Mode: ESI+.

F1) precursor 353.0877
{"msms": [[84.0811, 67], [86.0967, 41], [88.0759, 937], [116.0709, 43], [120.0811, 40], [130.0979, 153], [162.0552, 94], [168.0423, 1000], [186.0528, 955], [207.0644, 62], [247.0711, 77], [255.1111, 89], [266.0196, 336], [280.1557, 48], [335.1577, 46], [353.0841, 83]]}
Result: Likely metal adduct ion. Estimated probability 0.54. Retention time: 2.1 min.

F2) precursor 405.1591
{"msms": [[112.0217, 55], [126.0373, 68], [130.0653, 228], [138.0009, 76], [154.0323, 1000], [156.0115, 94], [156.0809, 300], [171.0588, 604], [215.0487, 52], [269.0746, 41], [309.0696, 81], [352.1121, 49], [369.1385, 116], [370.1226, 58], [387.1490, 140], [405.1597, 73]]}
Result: Mass differences fit H2O to 387.1490, 2 H2O to 369.1385. Small ions: 156.0809 C11H10N+, 130.0653 C9H8N+. Formula candidates: C19H25N4O4S+, score 0.35. Retention time: 2.1 min.

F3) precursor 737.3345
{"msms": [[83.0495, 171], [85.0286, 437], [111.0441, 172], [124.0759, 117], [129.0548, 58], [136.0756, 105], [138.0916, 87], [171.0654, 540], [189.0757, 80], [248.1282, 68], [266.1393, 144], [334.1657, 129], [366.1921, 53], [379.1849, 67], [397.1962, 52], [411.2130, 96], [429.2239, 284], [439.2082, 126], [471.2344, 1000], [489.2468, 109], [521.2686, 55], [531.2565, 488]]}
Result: Small ions: 171.0654 C8H11O4+, 138.0916 C8H12NO+, 136.0756 C8H10NO+, 129.0548 C6H9O3+, 124.0759 C7H10NO+, 111.0441 C6H7O2+, 85.0286 C4H5O2+, 83.0495 C5H7O+. Formula candidates: C32H53N2O17+, score 0.43. Retention time: 2.1 min.

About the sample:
Species: Mus musculus
Acquired on: Q Exactive
Extract: 50% methanol in water
Method: LC-MS/MS positive mode, Q Exactive, C18
Material: feces
Study: Sex differences in HCC mouse fecal
